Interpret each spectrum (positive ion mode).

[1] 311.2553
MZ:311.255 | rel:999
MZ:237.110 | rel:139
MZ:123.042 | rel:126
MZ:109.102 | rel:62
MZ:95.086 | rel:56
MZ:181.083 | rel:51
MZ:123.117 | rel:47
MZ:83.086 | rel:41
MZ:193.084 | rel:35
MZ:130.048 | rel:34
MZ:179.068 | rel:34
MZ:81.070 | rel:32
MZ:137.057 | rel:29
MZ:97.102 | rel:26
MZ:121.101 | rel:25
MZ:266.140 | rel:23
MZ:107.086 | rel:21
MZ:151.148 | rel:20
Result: Small ions: 109.102 C8H13+, 107.086 C8H11+, 97.102 C7H13+, 95.086 C7H11+, 83.086 C6H11+, 81.070 C6H9+. Retention 822 s.

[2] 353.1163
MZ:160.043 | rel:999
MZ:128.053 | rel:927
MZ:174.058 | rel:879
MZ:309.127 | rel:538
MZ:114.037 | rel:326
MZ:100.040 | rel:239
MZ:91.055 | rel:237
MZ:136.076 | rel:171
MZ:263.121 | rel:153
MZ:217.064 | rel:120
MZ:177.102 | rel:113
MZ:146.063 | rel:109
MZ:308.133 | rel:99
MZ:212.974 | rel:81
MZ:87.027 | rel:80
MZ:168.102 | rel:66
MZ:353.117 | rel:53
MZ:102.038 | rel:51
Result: Tentatively Benzylpenicilloic acid, CC1(C)SC(C(NC(=O)Cc2ccccc2)C(=O)O)NC1C(=O)O or a related isomer (C16H20N2O5S, [M+H]+). Retention 823 s.
Chance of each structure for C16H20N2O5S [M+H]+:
  Benzylpenicilloic acid, CC1(C)SC(C(NC(=O)Cc2ccccc2)C(=O)O)NC1C(=O)O: 40%
  CC1(C)C(C(=O)O)N2C(=O)C(NC(=O)Cc3ccccc3)C2[SH]1O: 7%
  not listed: 53%
Assigned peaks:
  87.027 C4H7S+
  91.055 C7H7+
  100.040 C4H6NO2+
  102.038 C4H8NS+
  114.037 C5H8NS+
  128.053 C6H10NS+
  136.076 C8H10NO+
  146.063 C6H12NOS+
  160.043 C6H10NO2S+ loss of C10H11NO3
  168.102 C9H14NO2+ loss of C7H7NO3S
  174.058 C7H12NO2S+ loss of C9H9NO3
  177.102 C10H13N2O+ loss of C6H8O4S
  217.064 C8H13N2O3S+ loss of C8H8O2
  263.121 C14H19N2OS+ loss of C2H2O4
  353.117 C16H21N2O5S+ (precursor)

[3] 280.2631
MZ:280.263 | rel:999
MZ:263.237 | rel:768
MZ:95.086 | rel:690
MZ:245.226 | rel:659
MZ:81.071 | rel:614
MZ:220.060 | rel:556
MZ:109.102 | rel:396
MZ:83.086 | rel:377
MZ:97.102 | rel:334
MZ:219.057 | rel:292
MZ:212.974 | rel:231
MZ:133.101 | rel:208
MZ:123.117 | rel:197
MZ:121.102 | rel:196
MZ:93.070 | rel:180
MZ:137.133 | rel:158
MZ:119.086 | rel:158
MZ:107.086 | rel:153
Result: A weak lead: FA 18:2 amide, C18H33NO, [M+H]+. Retention 824 s.
Assigned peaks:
  81.071 C6H9+ loss of C12H25NO
  83.086 C6H11+ loss of C12H23NO
  93.070 C7H9+ loss of C11H25NO
  95.086 C7H11+ loss of C11H23NO
  97.102 C7H13+ loss of C11H21NO
  107.086 C8H11+ loss of C10H23NO
  109.102 C8H13+ loss of C10H21NO
  119.086 C9H11+ loss of C9H23NO
  121.102 C9H13+ loss of C9H21NO
  123.117 C9H15+ loss of C9H19NO
  133.101 C10H13+ loss of C8H21NO
  137.133 C10H17+ loss of C8H17NO
  245.226 C18H29+ loss of H2O + NH3
  263.237 C18H31O+ loss of NH3
  280.263 C18H34NO+ (precursor)

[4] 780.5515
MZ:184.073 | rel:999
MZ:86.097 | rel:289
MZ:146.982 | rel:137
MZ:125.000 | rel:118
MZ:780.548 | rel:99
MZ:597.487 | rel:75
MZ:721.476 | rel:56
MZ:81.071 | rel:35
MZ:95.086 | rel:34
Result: A weak lead: PC 36:5, C44H78NO8P, [M+H]+. Retention 825 s.
Assigned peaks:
  86.097 C5H12N+
  125.000 C2H6O4P+
  184.073 C5H15NO4P+
  597.487 C32H70O7P+ loss of C12H9NO
  780.548 C44H79NO8P+ (precursor)

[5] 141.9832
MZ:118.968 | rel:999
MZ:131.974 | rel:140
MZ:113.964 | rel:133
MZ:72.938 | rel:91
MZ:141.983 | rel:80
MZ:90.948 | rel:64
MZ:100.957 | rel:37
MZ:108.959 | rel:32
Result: Reads as inorganic or metal-containing ion. Retention 826 s.

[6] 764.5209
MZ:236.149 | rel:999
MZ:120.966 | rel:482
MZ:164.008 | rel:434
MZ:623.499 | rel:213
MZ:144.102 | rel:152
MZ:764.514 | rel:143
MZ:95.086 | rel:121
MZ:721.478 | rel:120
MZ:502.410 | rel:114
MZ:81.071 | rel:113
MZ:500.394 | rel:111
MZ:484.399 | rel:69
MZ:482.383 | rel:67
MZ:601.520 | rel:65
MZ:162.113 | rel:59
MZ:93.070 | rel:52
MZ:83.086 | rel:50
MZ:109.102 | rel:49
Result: Probably PE 36:3, C41H76NO8P, as [M+Na]+. Retention 827 s.
Assigned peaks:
  81.071 C6H9+
  83.086 C6H11+
  93.070 C7H9+
  95.086 C7H11+
  109.102 C8H13+
  144.102 C7H14NO2+
  162.113 C7H16NO3+
  164.008 C2H8NNaO4P+
  236.149 C10H22NO5+
  482.383 C26H53NNaO5+
  484.399 C26H55NNaO5+
  764.514 C41H76NNaO8P+ (precursor)

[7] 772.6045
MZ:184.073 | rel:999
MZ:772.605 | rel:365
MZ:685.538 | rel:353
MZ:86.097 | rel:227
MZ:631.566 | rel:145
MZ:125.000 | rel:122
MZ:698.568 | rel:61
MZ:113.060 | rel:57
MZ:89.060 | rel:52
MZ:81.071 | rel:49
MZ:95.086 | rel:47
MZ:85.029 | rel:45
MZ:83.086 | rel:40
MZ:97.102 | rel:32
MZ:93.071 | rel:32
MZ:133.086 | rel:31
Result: Small ions: 113.060 C6H9O2+, 89.060 C4H9O2+, 86.097 C5H12N+. Retention 827 s.

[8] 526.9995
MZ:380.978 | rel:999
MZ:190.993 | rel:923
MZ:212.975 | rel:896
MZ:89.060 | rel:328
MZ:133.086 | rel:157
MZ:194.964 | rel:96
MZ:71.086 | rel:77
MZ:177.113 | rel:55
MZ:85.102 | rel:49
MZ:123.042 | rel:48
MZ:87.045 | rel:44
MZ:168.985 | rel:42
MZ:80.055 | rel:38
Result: Small ions: 133.086 C6H13O3+, 89.060 C4H9O2+, 71.086 C5H11+. Retention 830 s.

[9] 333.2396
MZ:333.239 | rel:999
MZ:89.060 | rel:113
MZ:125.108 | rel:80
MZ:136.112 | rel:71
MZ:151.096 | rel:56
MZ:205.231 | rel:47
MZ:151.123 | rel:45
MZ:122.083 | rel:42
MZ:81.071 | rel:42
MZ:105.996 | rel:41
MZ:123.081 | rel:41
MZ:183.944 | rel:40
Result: The ion is C19H34NaO3+. This ion alone may not settle the call. Retention 831 s.

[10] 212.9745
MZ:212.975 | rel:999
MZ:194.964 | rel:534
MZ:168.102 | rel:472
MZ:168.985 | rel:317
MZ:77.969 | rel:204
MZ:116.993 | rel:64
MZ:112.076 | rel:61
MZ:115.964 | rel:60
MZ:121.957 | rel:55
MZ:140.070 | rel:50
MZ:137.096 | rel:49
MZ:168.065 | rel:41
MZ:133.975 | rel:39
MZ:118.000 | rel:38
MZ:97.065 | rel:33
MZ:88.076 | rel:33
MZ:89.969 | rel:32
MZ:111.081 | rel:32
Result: Losses from the precursor: H2O to 194.964, CO2 to 168.985. Retention 832 s.

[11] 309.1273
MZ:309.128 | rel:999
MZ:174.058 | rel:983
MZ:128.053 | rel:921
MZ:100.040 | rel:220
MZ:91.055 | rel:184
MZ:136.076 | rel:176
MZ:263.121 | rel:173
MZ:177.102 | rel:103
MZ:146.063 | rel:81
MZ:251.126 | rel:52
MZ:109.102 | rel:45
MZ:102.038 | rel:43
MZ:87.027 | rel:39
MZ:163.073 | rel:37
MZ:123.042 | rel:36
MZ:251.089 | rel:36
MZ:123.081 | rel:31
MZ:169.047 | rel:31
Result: Likely benzylpenilloic acid, CC1(C)SC(CNC(=O)Cc2ccccc2)NC1C(=O)O (C15H20N2O3S, [M+H]+). Retention 833 s.
Chance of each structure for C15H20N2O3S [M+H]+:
  benzylpenilloic acid, CC1(C)SC(CNC(=O)Cc2ccccc2)NC1C(=O)O: 77%
  not listed: 23%
Assigned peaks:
  87.027 C4H7S+
  91.055 C7H7+ benzyl/tropylium
  100.040 C4H6NO2+
  102.038 C4H8NS+
  109.102 C8H13+
  128.053 C6H10NS+ loss of C9H11NO3
  136.076 C8H10NO+ from *NC(=O)Cc1ccccc1
  146.063 C6H12NOS+ loss of C9H9NO2
  174.058 C7H12NO2S+ from *CC1NC(C(=O)O)C(C)(C)S1
  177.102 C10H13N2O+ loss of C5H8O2S
  263.121 C14H19N2OS+ loss of CH2O2
  309.128 C15H21N2O3S+ (precursor)

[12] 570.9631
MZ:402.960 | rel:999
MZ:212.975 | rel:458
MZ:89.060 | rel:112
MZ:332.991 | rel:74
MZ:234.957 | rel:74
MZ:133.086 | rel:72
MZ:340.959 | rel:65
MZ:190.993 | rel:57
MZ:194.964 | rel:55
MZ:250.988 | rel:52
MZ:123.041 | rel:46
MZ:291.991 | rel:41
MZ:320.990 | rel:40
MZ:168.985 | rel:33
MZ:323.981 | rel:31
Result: Reads as inorganic or metal-containing ion. Retention 834 s.

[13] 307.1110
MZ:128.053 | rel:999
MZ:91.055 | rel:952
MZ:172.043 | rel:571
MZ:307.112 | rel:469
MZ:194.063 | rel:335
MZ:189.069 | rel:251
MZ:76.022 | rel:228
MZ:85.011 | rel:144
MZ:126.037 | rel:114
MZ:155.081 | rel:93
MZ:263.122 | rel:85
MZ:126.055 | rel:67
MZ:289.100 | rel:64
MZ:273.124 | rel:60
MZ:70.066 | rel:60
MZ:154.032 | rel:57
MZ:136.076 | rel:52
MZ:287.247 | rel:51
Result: Likely formula C15H18N2O3S ([M+H]+, ion C15H19N2O3S+). Retention 843 s.
Chance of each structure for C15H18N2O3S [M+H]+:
  CC1=C(C(=O)O)NC(CNC(=O)Cc2ccccc2)SC1 (in silico): 8%
  CC1(C)SC(CNC(=O)Cc2ccccc2)N=C1C(=O)O (in silico): 3%
  not listed: 89%
Assigned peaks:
  70.066 C4H8N+
  76.022 C2H6NS+
  85.011 C4H5S+
  91.055 C7H7+
  126.037 C6H8NS+ loss of C9H11NO3
  126.055 C6H8NO2+ loss of C9H11NOS
  128.053 C6H10NS+ loss of C9H9NO3
  136.076 C8H10NO+ loss of C7H9NO2S
  154.032 C7H8NOS+ loss of C8H11NO2
  155.081 C7H11N2O2+ loss of C8H8OS
  172.043 C7H10NO2S+ loss of C8H9NO
  189.069 C7H13N2O2S+ loss of C8H6O
  194.063 C10H12NOS+ loss of C5H7NO2
  263.122 C14H19N2OS+ loss of CO2
  273.124 C15H17N2O3+ loss of H2S
  307.112 C15H19N2O3S+ (precursor)

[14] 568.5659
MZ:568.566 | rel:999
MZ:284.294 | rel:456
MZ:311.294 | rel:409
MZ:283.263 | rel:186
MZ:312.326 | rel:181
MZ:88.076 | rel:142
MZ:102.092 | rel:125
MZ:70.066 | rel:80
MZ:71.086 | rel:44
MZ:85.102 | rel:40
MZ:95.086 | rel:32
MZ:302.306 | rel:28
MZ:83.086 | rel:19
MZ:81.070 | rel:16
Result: The ion is C36H74NO3+. Retention 844 s.

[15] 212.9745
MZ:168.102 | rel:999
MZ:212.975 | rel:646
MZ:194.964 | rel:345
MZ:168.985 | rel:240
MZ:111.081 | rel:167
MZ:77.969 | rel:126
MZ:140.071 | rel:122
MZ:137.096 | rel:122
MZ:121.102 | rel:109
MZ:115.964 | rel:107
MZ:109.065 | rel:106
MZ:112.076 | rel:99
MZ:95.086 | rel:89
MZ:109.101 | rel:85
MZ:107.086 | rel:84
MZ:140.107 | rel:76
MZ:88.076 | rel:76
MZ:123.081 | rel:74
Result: Losses from the precursor: H2O to 194.964, CO2 to 168.985. Retention 856 s.

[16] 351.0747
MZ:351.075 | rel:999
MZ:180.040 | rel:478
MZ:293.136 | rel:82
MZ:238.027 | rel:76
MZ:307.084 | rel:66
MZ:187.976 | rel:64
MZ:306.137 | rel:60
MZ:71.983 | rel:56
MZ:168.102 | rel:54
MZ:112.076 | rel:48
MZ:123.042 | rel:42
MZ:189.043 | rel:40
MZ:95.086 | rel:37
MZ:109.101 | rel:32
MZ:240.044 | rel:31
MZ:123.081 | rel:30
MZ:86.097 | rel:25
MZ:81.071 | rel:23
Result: Small ions: 123.081 C8H11O+, 112.076 C6H10NO+, 109.101 C8H13+, 95.086 C7H11+, 86.097 C5H12N+. Retention 857 s.

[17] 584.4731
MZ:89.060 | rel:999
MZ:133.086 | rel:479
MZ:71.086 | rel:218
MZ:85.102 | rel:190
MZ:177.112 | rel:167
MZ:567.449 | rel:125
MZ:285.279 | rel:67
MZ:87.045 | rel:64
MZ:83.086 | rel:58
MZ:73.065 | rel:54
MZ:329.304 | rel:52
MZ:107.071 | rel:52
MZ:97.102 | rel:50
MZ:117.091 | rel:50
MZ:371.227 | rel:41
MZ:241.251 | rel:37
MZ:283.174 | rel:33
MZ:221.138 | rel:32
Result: Tentatively CCCCCCCCCCCCCCOCCOCCOCCOCCOCCOCCOCCOCCO or a related isomer (C30H62O9, [M+NH4]+). Retention 857 s.
Chance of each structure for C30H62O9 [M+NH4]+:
  CCCCCCCCCCCCCCOCCOCCOCCOCCOCCOCCOCCOCCO: 64%
  not listed: 36%
Assigned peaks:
  71.086 C5H11+
  73.065 C4H9O+
  83.086 C6H11+
  85.102 C6H13+
  87.045 C4H7O2+
  89.060 C4H9O2+
  97.102 C7H13+
  107.071 C4H11O3+
  117.091 C6H13O2+
  133.086 C6H13O3+
  177.112 C8H17O4+
  285.279 C18H37O2+
  567.449 C30H63O9+ loss of NH3

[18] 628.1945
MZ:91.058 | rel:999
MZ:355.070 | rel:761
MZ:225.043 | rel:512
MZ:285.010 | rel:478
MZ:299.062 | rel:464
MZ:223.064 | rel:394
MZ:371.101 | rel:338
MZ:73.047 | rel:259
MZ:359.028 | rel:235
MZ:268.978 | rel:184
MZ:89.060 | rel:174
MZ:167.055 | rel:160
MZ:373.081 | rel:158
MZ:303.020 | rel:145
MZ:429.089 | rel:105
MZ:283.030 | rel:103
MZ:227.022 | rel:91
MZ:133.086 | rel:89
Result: Reads as siloxane background ion. Retention 858 s.

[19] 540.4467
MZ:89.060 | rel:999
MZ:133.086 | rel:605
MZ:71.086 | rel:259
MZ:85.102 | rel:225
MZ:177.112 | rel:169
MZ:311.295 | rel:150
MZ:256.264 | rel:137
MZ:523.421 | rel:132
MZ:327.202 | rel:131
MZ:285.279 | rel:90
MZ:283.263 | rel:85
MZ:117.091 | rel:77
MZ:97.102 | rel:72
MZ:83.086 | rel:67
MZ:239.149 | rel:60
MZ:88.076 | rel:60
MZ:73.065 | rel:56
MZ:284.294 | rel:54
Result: Tentatively CCCCCCCCCCCCCCOCCOCCOCCOCCOCCOCCOCCO or a related isomer (C28H58O8, [M+NH4]+). Retention 860 s.
Chance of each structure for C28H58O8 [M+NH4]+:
  CCCCCCCCCCCCCCOCCOCCOCCOCCOCCOCCOCCO: 50%
  not listed: 50%
Assigned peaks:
  71.086 C5H11+
  73.065 C4H9O+
  83.086 C6H11+
  85.102 C6H13+
  97.102 C7H13+
  117.091 C6H13O2+
  239.149 C10H23O6+
  256.264 C16H34NO+
  285.279 C18H37O2+
  327.202 C14H31O8+
  523.421 C28H59O8+ loss of NH3

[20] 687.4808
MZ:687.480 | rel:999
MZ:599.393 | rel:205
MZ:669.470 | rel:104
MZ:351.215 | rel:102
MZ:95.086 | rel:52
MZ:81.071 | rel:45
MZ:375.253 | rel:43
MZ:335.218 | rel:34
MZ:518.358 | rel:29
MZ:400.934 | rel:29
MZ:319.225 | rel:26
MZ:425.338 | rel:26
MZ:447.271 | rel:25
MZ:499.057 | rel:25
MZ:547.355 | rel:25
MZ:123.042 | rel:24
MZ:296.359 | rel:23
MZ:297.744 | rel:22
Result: Small ions: 95.086 C7H11+. Retention 861 s.

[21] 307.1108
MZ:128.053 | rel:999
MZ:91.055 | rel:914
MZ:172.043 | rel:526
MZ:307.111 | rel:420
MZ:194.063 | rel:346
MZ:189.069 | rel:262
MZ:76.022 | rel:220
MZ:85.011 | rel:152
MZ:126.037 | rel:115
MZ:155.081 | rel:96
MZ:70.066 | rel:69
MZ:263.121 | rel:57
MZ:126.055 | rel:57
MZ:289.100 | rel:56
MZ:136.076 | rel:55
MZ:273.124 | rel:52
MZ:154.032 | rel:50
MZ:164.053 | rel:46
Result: Likely formula C15H18N2O3S ([M+H]+, ion C15H19N2O3S+). Retention 867 s.
Chance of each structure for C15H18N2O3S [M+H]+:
  CC1=C(C(=O)O)NC(CNC(=O)Cc2ccccc2)SC1 (in silico): 8%
  CC1(C)SC(CNC(=O)Cc2ccccc2)N=C1C(=O)O (in silico): 3%
  not listed: 89%
Assigned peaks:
  70.066 C4H8N+
  76.022 C2H6NS+
  85.011 C4H5S+
  91.055 C7H7+
  126.037 C6H8NS+ loss of C9H11NO3
  126.055 C6H8NO2+ loss of C9H11NOS
  128.053 C6H10NS+ loss of C9H9NO3
  136.076 C8H10NO+ loss of C7H9NO2S
  154.032 C7H8NOS+ loss of C8H11NO2
  155.081 C7H11N2O2+ loss of C8H8OS
  164.053 C9H10NS+ loss of C6H9NO3
  172.043 C7H10NO2S+ loss of C8H9NO
  189.069 C7H13N2O2S+ loss of C8H6O
  194.063 C10H12NOS+ loss of C5H7NO2
  263.121 C14H19N2OS+ loss of CO2
  273.124 C15H17N2O3+ loss of H2S
  307.111 C15H19N2O3S+ (precursor)

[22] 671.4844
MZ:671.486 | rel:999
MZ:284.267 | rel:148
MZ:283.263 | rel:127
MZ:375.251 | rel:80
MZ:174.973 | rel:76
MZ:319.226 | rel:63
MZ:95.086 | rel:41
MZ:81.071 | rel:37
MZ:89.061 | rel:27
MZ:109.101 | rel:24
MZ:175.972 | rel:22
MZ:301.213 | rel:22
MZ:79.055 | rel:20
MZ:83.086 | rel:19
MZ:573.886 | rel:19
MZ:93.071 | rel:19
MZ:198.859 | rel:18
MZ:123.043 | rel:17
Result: Best ion formula, uncertain: C39H68NaO7+. Retention 868 s.

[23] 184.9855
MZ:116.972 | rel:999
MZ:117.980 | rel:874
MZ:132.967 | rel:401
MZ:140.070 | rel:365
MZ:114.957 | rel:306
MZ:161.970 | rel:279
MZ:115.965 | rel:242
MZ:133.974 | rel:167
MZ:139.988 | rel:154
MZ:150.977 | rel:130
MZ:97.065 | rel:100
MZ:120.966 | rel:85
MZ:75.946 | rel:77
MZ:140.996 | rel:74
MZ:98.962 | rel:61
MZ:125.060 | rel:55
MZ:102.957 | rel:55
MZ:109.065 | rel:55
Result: Reads as inorganic or metal-containing ion. Retention 869 s.

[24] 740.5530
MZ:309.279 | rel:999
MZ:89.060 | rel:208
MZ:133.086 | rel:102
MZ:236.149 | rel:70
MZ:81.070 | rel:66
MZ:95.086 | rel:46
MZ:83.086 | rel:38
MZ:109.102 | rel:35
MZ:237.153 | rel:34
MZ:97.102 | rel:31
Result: Likely formula C38H74O12 ([M+NH4]+, ion C38H78NO12+). Retention 871 s.

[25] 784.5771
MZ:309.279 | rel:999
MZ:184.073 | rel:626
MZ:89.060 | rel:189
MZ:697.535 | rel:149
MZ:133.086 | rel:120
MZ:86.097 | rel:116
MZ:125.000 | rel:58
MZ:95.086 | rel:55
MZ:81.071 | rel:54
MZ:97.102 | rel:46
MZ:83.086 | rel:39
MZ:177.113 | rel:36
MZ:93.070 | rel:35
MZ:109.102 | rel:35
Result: Small ions: 133.086 C6H13O3+, 95.086 C7H11+, 89.060 C4H9O2+, 86.097 C5H12N+, 81.071 C6H9+. Retention 871 s.

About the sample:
Organism listed for the study: Streptomyces
Mass spectrometer: Q Exactive
Title: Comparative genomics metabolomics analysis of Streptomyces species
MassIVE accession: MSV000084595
